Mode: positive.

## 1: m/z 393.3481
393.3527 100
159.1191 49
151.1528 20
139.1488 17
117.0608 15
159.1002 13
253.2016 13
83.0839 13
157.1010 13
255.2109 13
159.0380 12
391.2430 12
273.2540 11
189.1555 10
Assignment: By mass alone: 139.1488 C10H19+, 83.0839 C6H11+. It comes off at 481 s.

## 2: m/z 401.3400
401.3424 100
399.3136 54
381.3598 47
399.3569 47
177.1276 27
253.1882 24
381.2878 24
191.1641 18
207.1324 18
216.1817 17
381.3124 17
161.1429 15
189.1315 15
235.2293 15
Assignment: Best ion formula, uncertain: C27H45O2+. This scan alone may not settle the call. Some main peaks are unassigned, so the spectrum may be mixed. It comes off at 491 s.

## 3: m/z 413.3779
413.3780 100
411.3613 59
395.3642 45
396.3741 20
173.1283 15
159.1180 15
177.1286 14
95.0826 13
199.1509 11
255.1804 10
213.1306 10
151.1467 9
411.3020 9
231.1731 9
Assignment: Best ion formula, uncertain: C29H49O+. It comes off at 506 s.

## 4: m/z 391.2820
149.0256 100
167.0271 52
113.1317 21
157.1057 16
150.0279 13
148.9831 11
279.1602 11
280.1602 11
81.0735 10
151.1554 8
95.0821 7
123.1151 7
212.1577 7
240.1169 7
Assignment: Best ion formula, uncertain: C24H39O4+. Some main peaks are unassigned, so the spectrum may be mixed. It comes off at 504 s.

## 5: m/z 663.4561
663.4510 100 C42H64O4P+ precursor
495.2706 49 C30H40O4P+
439.1996 31 C26H32O4P+
607.3781 31
551.3279 27 C34H48O4P+
383.1321 21
327.0569 18
552.3238 15
496.2696 14
384.1389 13
440.2030 10
608.3928 9
365.1381 6
661.4694 6
Assignment: Likely formula C42H63O4P ([M+H]+, ion C42H64O4P+). Class: Organic phosphoric acids and derivatives. Estimated probability 0.85. It comes off at 519 s.
Candidates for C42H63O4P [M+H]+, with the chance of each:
Tris(2,4-di-tert-butylphenyl)phosphate, CC(C)(C)c1ccc(OP(=O)(Oc2ccc(C(C)(C)C)cc2C(C)(C)C)Oc2ccc(C(C)(C)C)cc2C(C)(C)C)c(C(C)(C)C)c1 (0.43)
tris(2,5-ditert-butylphenyl) phosphate, CC(C)(C)c1ccc(C(C)(C)C)c(OP(=O)(Oc2cc(C(C)(C)C)ccc2C(C)(C)C)Oc2cc(C(C)(C)C)ccc2C(C)(C)C)c1 (0.03)
not listed (0.54)

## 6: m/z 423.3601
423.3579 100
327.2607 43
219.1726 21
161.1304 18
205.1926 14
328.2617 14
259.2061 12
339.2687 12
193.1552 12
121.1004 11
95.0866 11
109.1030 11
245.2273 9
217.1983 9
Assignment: Best ion formula, uncertain: C30H47O+. This scan alone may not settle the call. It comes off at 503 s.

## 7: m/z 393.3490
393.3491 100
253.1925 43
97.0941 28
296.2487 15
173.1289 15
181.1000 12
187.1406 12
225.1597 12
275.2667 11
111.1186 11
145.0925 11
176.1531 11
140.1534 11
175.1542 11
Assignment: By mass alone: 111.1186 C8H15+. It comes off at 496 s.

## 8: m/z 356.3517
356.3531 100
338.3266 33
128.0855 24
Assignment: Best ion formula, uncertain: C22H46NO2+. This scan alone may not settle the call. It comes off at 507 s.

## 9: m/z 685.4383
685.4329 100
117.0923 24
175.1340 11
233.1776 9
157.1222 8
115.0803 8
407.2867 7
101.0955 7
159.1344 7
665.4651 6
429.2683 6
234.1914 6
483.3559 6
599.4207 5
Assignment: Best ion formula, uncertain: C42H63NaO4P+. Another ion of the same compound would help confirm this. It comes off at 519 s.

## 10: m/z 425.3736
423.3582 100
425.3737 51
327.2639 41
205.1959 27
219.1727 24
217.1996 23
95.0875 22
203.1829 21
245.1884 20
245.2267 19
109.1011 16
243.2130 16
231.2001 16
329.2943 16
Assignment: Ion formula C30H49O+; adduct and structure open. This scan alone may not settle the call. It comes off at 501 s.

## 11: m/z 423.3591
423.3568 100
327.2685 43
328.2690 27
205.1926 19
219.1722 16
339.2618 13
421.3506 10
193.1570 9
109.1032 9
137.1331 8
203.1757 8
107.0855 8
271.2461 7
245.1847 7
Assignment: Best ion formula, uncertain: C30H47O+. This scan alone may not settle the call. It comes off at 505 s.

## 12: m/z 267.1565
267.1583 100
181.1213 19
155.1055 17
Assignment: Best ion formula, uncertain: C13H24NaO4+. This scan alone may not settle the call. Estimated probability 0.86. It comes off at 517 s.

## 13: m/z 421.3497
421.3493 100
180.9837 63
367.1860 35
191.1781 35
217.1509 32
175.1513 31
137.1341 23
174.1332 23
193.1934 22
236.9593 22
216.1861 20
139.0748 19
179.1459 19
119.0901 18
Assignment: Best ion formula, uncertain: C30H45O+. This scan alone may not settle the call. Some main peaks are unassigned, so the spectrum may be mixed. It comes off at 515 s.

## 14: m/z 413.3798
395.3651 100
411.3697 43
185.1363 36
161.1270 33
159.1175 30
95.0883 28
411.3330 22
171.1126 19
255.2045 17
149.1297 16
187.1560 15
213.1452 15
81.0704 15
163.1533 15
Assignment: Ion formula C29H49O+; adduct and structure open. This scan alone may not settle the call. It comes off at 508 s.

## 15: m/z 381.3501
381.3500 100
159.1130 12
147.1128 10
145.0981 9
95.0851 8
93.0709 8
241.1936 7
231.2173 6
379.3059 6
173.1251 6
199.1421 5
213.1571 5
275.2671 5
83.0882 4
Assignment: Best ion formula, uncertain: C28H45+. This scan alone may not settle the call. It comes off at 492 s.

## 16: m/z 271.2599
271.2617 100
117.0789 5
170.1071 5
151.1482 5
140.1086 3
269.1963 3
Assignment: Best ion formula, uncertain: C17H35O2+. This scan alone may not settle the call. It comes off at 511 s.

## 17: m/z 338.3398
338.3398 100 C22H44NO+ precursor
321.3122 9 C22H41O+ loss of NH3
303.3015 4 C22H39+ loss of H2O + NH3
97.0994 3 C7H13+
163.1496 3 C12H19+
109.1007 3 C8H13+
121.1020 2 C9H13+
111.1174 2 C8H15+
128.1079 2 C7H14NO+
95.0798 2
135.1131 2
184.1671 2
114.0892 2
240.2461 2
Assignment: Tentatively the lipid FA 22:1 amide (C22H43NO, [M+H]+). Estimated probability 0.58. It comes off at 503 s.

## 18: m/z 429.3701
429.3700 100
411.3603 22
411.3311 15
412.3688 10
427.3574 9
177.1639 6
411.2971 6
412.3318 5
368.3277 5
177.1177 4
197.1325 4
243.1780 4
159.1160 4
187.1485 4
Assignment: Best ion formula, uncertain: C29H49O2+. It comes off at 511 s.

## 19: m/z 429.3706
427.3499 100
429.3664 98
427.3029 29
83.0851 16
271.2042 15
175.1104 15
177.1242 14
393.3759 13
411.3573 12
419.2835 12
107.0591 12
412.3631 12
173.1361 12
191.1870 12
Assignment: Tentative formulas, best first: C24H49N2O4+ (score 0.58, explains 71%). The first would be C24H48N2O4 as [M+H]+. If C24H49N2O4+: fragment formulas: 411.3573 C24H47N2O3+, 271.2042 C14H27N2O3+, 177.1242 C7H17N2O3+, 175.1104 C12H15O+, 107.0591 C6H7N2+, 83.0851 C6H11+. It comes off at 507 s.

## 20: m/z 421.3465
421.3443 100 C30H45O+ precursor
217.1570 75 C15H21O+
180.9874 23
191.1800 18 C14H23+
95.0852 14 C7H11+
121.1017 13 C9H13+
189.1495 12
218.1600 12
217.0901 9
419.3665 9
231.1329 9
404.2527 8
177.1129 8
217.2020 8
Assignment: Best ion formula, uncertain: C30H45O+. This scan alone may not settle the call. Estimated probability 0.80. It comes off at 519 s.

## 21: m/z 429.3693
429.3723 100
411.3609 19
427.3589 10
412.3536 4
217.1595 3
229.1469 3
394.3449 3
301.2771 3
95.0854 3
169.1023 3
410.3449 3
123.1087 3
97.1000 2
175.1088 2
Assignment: Best ion formula, uncertain: C29H49O2+. It comes off at 512 s.

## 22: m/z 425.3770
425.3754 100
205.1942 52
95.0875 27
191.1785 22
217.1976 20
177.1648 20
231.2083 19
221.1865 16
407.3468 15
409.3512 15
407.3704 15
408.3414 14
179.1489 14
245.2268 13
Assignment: Ion formula C30H49O+; adduct and structure open. It comes off at 492 s.

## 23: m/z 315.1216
149.0579 100
104.9938 22 C4H2NaO2+
313.2459 20
149.0234 17 C8H5O3+
279.2354 16
229.1929 14
245.1483 14
313.3303 13
150.0436 11
265.7824 7
Assignment: Best ion formula, uncertain: C16H20NaO5+. This scan alone may not settle the call. Estimated probability 0.73. It comes off at 497 s.
Candidates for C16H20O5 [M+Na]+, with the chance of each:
2-[2-(2-prop-2-ynoxyethoxy)ethoxy]ethyl benzoate, C#CCOCCOCCOCCOC(=O)c1ccccc1 (0.29)
not listed (0.71)

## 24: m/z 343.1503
163.0744 100 C10H11O2+
105.0368 14
164.0629 10
164.0786 9
212.2548 8
129.0920 7 C7H13O2+
243.1762 7 C17H23O+ loss of C3O4
305.2833 7
309.2132 7
171.1763 6
243.2146 6
341.3560 6
163.0134 5
341.2864 5
Assignment: [M+H]+ of C20H22O5; probably Di(propylene glycol) dibenzoate, CC(COCC(C)OC(=O)c1ccccc1)OC(=O)c1ccccc1 or a near isomer. This scan alone may not settle the call. Estimated probability 0.70. It comes off at 481 s.
Candidates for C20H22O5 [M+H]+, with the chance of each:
Di(propylene glycol) dibenzoate, CC(COCC(C)OC(=O)c1ccccc1)OC(=O)c1ccccc1 (0.42)
2-(2-benzoyloxypropoxy)propyl benzoate, CC(COC(=O)c1ccccc1)OCC(C)OC(=O)c1ccccc1 (0.03)
not listed (0.55)

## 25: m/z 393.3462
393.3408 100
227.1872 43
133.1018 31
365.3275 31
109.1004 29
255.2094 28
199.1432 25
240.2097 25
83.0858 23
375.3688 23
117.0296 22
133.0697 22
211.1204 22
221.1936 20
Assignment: Tentative formulas, best first: C24H45N2O2+ (score 0.37, explains 67%). By mass alone: 83.0858 C6H11+. It comes off at 498 s.

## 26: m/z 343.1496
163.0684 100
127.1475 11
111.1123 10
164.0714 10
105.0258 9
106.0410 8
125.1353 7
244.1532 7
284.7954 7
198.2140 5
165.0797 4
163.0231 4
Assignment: Best ion formula, uncertain: C20H23O5+. This scan alone may not settle the call. Some main peaks are unassigned, so the spectrum may be mixed. It comes off at 477 s.

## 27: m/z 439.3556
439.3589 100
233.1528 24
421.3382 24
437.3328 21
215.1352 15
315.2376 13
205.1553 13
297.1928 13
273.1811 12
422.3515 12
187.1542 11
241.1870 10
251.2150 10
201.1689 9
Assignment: Best ion formula, uncertain: C30H47O2+. This scan alone may not settle the call. It comes off at 500 s.

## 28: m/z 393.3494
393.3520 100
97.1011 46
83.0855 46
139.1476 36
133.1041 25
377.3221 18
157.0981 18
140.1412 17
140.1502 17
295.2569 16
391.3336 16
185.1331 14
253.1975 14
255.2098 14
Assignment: By mass alone: 139.1476 C10H19+, 97.1011 C7H13+, 83.0855 C6H11+. It comes off at 496 s.

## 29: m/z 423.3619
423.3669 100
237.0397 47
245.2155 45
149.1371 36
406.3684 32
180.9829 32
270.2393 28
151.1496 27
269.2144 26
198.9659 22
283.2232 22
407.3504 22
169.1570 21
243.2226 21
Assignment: By mass alone: 151.1496 C11H19+. It comes off at 480 s.

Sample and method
Source given for the study: environmental samples
Mass spectrometer: maXis
Study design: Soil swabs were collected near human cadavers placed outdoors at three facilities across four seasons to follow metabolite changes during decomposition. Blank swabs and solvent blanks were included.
Setting: temperate forest facility
Material: soil swab near human cadaver
Method: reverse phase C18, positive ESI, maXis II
Treatment: cadaver decomposition
Dataset: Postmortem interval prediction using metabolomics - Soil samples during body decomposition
